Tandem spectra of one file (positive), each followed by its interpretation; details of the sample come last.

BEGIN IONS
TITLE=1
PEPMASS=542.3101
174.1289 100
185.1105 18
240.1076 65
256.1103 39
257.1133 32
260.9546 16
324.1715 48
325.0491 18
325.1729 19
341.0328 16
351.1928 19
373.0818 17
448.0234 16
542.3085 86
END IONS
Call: C32H40N5O3+; most likely C32H39N5O3 as [M+H]+. No structure assigned. Class: Carboxylic acids and derivatives. This scan alone may not settle the call. RT = 274 s.
Fragment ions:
174.1289: C12H16N+
240.1076: C9H14N5O3+
324.1715: C19H22N3O2+
351.1928: C23H27O3+ (loss of C9H13N5)
542.3085: C32H40N5O3+ precursor

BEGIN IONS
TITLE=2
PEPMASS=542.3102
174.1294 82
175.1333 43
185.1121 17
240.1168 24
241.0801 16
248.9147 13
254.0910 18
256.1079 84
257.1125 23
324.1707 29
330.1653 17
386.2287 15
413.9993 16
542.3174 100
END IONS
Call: [M+H]+ of C32H39N5O3; probably CC(C)CC(C(=O)NC1CCN(Cc2ccccc2)CC1)N1C(=O)N2CCc3c([nH]c4ccccc34)C2(C)C1=O or a near isomer. RT = 274 s.
Fragment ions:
174.1294: C12H16N+
175.1333: C9H19O3+
254.0910: C14H12N3O2+
256.1079: C14H14N3O2+
324.1707: C19H22N3O2+
542.3174: C32H40N5O3+ precursor
Chance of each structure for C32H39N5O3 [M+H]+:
CC(C)CC(C(=O)NC1CCN(Cc2ccccc2)CC1)N1C(=O)N2CCc3c([nH]c4ccccc34)C2(C)C1=O (43%)
none of these (57%)

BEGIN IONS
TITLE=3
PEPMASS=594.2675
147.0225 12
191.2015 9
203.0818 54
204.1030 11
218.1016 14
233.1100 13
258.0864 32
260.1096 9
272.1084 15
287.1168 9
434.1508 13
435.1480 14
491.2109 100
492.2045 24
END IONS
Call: Tentative formulas, best first: C26H45NO12P+ (85% of fragment height). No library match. RT = 275 s

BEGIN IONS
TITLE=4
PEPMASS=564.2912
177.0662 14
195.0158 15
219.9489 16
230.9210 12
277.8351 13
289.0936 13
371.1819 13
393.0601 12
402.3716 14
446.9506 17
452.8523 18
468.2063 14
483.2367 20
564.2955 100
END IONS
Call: Ion formula C32H39N5NaO3+; adduct and structure open. This ion alone may not settle the call. RT = 277 s

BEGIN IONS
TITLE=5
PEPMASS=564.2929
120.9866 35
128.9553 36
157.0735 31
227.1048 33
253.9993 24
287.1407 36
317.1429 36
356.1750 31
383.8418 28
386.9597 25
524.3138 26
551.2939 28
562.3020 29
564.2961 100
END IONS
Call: Ion formula C32H39N5NaO3+; adduct and structure open. This ion alone may not settle the call. RT = 278 s

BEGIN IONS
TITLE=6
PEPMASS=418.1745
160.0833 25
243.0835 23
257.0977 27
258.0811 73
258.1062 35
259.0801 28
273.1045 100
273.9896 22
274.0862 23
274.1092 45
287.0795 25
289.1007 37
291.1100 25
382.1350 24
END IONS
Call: Ion formula probably C24H24N3O4+. RT = 296 s.
Fragment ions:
243.0835: C18H11O+ (loss of C6H13N3O3)
257.0977: C19H13O+ (loss of C5H11N3O3)
258.1062: C17H12N3+ (loss of C7H12O4)
273.1045: C18H13N2O+ (loss of C6H11NO3)
287.0795: C18H11N2O2+ (loss of C6H13NO2)

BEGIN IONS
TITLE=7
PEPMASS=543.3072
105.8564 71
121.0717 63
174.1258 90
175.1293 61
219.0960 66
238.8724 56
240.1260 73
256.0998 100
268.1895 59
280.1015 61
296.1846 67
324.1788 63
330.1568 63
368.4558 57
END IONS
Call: Ion formula probably C30H48KO6+. This ion alone may not settle the call. Much of the strong signal is not assigned to this ion. RT = 296 s

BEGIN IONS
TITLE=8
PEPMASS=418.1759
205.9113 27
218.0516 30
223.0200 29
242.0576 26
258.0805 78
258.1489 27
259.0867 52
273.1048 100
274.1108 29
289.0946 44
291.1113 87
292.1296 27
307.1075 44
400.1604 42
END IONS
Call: C24H24N3O4+; most likely C24H23N3O4 as [M+H]+. No structure assigned. RT = 297 s.
Fragment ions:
242.0576: C12H8N3O3+ (loss of C12H16O)
258.1489: C16H20NO2+ (loss of C8H4N2O2)
259.0867: C17H11N2O+ (loss of C7H13NO3)
273.1048: C18H13N2O+ (loss of C6H11NO3)
289.0946: C18H13N2O2+ (loss of C6H11NO2)
291.1113: C18H15N2O2+ (loss of C6H9NO2)
292.1296: C14H18N3O4+ (loss of C10H6)
307.1075: C18H15N2O3+ (loss of C6H9NO)
Chance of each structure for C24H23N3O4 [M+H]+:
COc1cc(-c2nc(C(=O)NCC3CCCO3)cc3c2[nH]c2ccccc23)ccc1O (37%)
CCOc1ccccc1-c1nc(C(=O)NC(C)C(=O)OC)cc2c1[nH]c1ccccc12 (4%)
none of these (59%)

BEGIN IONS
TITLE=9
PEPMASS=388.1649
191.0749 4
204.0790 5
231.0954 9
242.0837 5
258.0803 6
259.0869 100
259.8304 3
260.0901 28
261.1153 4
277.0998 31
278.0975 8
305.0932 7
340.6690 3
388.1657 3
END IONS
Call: C23H22N3O3+; most likely C23H21N3O3 as [M+H]+. No structure assigned. This scan alone may not settle the call. RT = 298 s.
Fragment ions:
242.0837: C14H12NO3+ (loss of C9H10N2)
259.0869: C17H11N2O+ (loss of C6H11NO2)
278.0975: C21H12N+ (loss of C2H10N2O3)
305.0932: C18H13N2O3+ (loss of C5H9N)
388.1657: C23H22N3O3+ precursor

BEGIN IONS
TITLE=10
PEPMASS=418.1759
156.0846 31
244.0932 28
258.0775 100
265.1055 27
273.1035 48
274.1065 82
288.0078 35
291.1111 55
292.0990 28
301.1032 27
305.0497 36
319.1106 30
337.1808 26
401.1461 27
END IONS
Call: C24H24N3O4+; most likely C24H23N3O4 as [M+H]+. No structure assigned. RT = 300 s.
Fragment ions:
258.0775: C14H12NO4+ (loss of C10H12N2)
273.1035: C18H13N2O+ (loss of C6H11NO3)
274.1065: C15H16NO4+ (loss of C9H8N2)
291.1111: C18H15N2O2+ (loss of C6H9NO2)
292.0990: C18H14NO3+ (loss of C6H10N2O)
319.1106: C19H15N2O3+ (loss of C5H9NO)
401.1461: C24H21N2O4+ (loss of NH3)

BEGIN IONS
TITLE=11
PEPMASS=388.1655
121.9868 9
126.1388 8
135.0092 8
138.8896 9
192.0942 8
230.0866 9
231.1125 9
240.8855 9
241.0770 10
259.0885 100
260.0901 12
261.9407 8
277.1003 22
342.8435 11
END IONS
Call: C23H22N3O3+; most likely C23H21N3O3 as [M+H]+. No structure assigned. RT = 301 s.
Fragment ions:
231.1125: C13H15N2O2+ (loss of C10H7NO)
241.0770: C17H9N2+ (loss of C6H13NO3)
259.0885: C17H11N2O+ (loss of C6H11NO2)

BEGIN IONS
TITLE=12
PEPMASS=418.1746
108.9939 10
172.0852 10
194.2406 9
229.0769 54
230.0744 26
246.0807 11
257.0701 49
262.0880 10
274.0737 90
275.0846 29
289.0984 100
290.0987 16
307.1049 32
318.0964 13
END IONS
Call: Likely COc1cc(-c2nc(C(=O)NCC3CCCO3)cc3c2[nH]c2ccccc23)ccc1O (C24H23N3O4, [M+H]+). RT = 305 s.
Fragment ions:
229.0769: C16H9N2+ (loss of C8H15NO4)
230.0744: C15H8N3+ (loss of C9H16O4)
257.0701: C17H9N2O+ (loss of C7H15NO3)
262.0880: C17H12NO2+ (loss of C7H12N2O2)
289.0984: C18H13N2O2+ (piece *c1cc2c([nH]c3ccccc32)c(-c2ccc(O)c(OC)c2)n1)
290.0987: C22H12N+ (loss of C2H12N2O4)
Chance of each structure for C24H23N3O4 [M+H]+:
COc1cc(-c2nc(C(=O)NCC3CCCO3)cc3c2[nH]c2ccccc23)ccc1O (71%)
none of these (29%)

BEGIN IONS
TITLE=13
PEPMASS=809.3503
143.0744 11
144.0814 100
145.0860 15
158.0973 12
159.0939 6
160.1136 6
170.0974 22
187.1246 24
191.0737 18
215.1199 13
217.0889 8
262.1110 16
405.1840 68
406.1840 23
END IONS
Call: [2M+H]+ of C24H24N2O4; a weak lead is Cc1cc(OC(C)C(=O)NCCc2c[nH]c3ccccc23)c2c(C)cc(=O)oc2c1 or something close to it. Class: Coumarins and derivatives. This ion alone may not settle the call. RT = 311 s.
Fragment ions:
144.0814: C10H10N+
158.0973: C11H12N+
159.0939: C10H11N2+
160.1136: C11H14N+
170.0974: C12H12N+
187.1246: C12H15N2+
215.1199: C13H15N2O+

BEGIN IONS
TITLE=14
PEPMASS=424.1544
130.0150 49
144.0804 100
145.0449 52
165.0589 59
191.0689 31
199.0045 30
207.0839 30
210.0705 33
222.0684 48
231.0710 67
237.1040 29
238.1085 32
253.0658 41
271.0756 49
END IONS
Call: Tentative formulas, best first: C24H23FNO5+ (87% of fragment height). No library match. RT = 312 s

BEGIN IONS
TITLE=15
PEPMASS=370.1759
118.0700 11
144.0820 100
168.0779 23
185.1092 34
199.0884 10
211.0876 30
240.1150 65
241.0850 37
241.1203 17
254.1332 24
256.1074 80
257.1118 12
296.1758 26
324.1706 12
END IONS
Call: [M+H]+ of C20H23N3O4; a weak lead is CC(C)CC(C(=O)O)N1C(=O)N2CCc3c([nH]c4ccccc34)C2(C)C1=O or something close to it. Class: Carboxylic acids and derivatives. RT = 317 s.
Fragment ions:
144.0820: C10H10N+
168.0779: C7H10N3O2+
185.1092: C12H13N2+ (loss of C8H11NO4)
199.0884: C12H11N2O+ (loss of C8H13NO3)
211.0876: C13H11N2O+ (loss of C7H13NO3)
240.1150: C14H14N3O+ (loss of C6H10O3)
241.0850: C15H13O3+ (loss of C5H11N3O)
256.1074: C14H14N3O2+ (loss of C6H10O2)
296.1758: C18H22N3O+ (loss of C2H2O3)
324.1706: C19H22N3O2+ (loss of CH2O2)
Chance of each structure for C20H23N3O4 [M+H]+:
CC(C)CC(C(=O)O)N1C(=O)N2CCc3c([nH]c4ccccc34)C2(C)C1=O (51%)
none of these (49%)

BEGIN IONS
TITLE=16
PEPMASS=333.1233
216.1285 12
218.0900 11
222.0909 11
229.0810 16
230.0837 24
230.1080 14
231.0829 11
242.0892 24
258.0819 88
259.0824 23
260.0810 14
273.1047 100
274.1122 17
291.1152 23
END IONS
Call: Ion formula probably C20H17N2O3+. RT = 319 s.
Fragment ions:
222.0909: C15H12NO+ (loss of C5H5NO2)
230.0837: C13H12NO3+ (loss of C7H5N)
231.0829: C17H11O+ (loss of C3H6N2O2)
273.1047: C18H13N2O+ (loss of C2H4O2)
291.1152: C18H15N2O2+ (loss of C2H2O)
Chance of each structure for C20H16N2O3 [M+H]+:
COC(=O)c1cc2c([nH]c3ccccc32)c(-c2ccc(OC)cc2)n1 (14%)
COC(=O)c1cc2c([nH]c3ccccc32)c(-c2cccc(OC)c2)n1 (5%)
COC(=O)c1cc2c([nH]c3ccccc32)c(-c2ccccc2OC)n1 (4%)
none of these (77%)

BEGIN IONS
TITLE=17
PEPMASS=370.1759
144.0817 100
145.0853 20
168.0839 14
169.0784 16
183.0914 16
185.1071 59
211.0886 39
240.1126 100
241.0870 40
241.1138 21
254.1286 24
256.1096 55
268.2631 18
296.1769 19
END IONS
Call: [M+H]+ of C20H23N3O4; a weak lead is CC(C)CC(C(=O)O)N1C(=O)N2CCc3c([nH]c4ccccc34)C2(C)C1=O or something close to it. Class: Carboxylic acids and derivatives. RT = 320 s.
Fragment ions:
144.0817: C10H10N+
169.0784: C11H9N2+
183.0914: C12H11N2+ (loss of C8H13NO4)
185.1071: C12H13N2+ (loss of C8H11NO4)
211.0886: C13H11N2O+ (loss of C7H13NO3)
240.1126: C14H14N3O+ (loss of C6H10O3)
241.0870: C15H13O3+ (loss of C5H11N3O)
254.1286: C15H16N3O+ (loss of C5H8O3)
256.1096: C14H14N3O2+ (loss of C6H10O2)
296.1769: C18H22N3O+ (loss of C2H2O3)
Chance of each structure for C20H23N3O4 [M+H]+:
CC(C)CC(C(=O)O)N1C(=O)N2CCc3c([nH]c4ccccc34)C2(C)C1=O (51%)
none of these (49%)

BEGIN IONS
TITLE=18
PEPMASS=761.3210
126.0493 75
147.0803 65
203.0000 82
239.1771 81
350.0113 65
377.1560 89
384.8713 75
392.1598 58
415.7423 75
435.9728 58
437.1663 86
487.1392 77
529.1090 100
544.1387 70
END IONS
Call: C40H46N6NaO8+; most likely C20H23N3O4 as [2M+Na]+. No structure assigned. Class: Carboxylic acids and derivatives. This ion alone may not settle the call. RT = 320 s.
Fragment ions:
544.1387: C31H23NNaO7+

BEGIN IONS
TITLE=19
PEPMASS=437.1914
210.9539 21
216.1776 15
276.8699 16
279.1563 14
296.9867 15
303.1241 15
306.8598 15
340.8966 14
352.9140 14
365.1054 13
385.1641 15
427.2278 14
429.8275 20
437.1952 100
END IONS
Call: Ion formula probably C24H30NaO6+. This scan alone may not settle the call. Much of the strong signal is not assigned to this ion. RT = 321 s

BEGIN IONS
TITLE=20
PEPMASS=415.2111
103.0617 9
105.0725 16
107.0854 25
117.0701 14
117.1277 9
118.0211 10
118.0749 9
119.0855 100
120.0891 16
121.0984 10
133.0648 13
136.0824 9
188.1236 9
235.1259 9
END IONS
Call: C24H31O6+; most likely C24H30O6 as [M+H]+. No structure assigned. RT = 323 s.
Fragment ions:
107.0854: C8H11+
117.0701: C9H9+
117.1277: C7H17O+
119.0855: C9H11+
133.0648: C9H9O+

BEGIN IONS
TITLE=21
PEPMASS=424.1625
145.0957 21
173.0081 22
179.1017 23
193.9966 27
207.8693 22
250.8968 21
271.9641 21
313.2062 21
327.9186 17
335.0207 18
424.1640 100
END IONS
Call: Ion formula probably C24H23N3NaO3+. This ion alone may not settle the call. RT = 331 s

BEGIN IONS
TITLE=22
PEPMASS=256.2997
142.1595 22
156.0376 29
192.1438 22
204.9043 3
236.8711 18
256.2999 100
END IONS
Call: Ion formula probably C17H38N+. RT = 333 s

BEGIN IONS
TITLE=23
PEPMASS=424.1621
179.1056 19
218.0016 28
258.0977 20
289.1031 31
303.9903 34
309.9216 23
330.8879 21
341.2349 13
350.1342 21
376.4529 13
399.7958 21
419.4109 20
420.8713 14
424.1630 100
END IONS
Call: Ion formula probably C24H23N3NaO3+. This ion alone may not settle the call. RT = 334 s

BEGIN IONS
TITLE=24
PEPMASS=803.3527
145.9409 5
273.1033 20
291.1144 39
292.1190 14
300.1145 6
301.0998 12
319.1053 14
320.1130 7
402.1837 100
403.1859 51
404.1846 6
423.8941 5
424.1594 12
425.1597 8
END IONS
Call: [2M+H]+ of C24H23N3O3; a weak lead is COc1cccc(-c2nc(C(=O)NCC3CCCO3)cc3c2[nH]c2ccccc23)c1 or something close to it. This ion alone may not settle the call. RT = 334 s.
Fragment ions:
273.1033: C18H13N2O+
300.1145: C19H14N3O+

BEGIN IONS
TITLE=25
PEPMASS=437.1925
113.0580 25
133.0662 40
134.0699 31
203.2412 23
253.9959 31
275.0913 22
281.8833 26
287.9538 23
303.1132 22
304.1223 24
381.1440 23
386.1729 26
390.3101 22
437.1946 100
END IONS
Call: Ion formula probably C24H30NaO6+. This ion alone may not settle the call. RT = 338 s

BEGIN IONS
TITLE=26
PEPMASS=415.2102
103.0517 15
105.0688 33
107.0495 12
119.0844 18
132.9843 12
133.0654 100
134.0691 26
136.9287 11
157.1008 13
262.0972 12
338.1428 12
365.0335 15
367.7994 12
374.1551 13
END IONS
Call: Ion formula probably C24H31O6+. RT = 339 s.
Fragment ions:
105.0688: C8H9+
107.0495: C7H7O+
119.0844: C9H11+
133.0654: C9H9O+
157.1008: C12H13+

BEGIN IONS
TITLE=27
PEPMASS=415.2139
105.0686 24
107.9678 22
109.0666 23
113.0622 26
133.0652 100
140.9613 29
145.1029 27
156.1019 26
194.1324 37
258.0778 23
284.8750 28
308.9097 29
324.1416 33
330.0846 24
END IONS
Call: Ion formula probably C24H31O6+. This scan alone may not settle the call. Much of the strong signal is not assigned to this ion. RT = 340 s

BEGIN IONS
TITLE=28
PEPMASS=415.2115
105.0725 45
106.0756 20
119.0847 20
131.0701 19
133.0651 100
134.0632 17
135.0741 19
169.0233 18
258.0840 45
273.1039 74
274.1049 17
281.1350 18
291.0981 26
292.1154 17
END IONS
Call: Ion formula probably C24H31O6+. This scan alone may not settle the call. Much of the strong signal is not assigned to this ion. RT = 348 s

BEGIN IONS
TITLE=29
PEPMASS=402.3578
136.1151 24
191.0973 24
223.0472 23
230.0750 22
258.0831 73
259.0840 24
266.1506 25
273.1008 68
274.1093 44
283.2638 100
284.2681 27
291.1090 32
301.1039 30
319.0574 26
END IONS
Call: Ion formula probably C23H48NO4+. This scan alone may not settle the call. Much of the strong signal is not assigned to this ion. RT = 354 s

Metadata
Instrument: maXis
Study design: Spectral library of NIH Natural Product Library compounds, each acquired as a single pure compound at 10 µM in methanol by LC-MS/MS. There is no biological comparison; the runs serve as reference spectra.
Method: Bruker maXis qTOF, positive ESI, C18 reversed phase LC-MS/MS
Run type: standard
Study: NIH Natural Products Library
MassIVE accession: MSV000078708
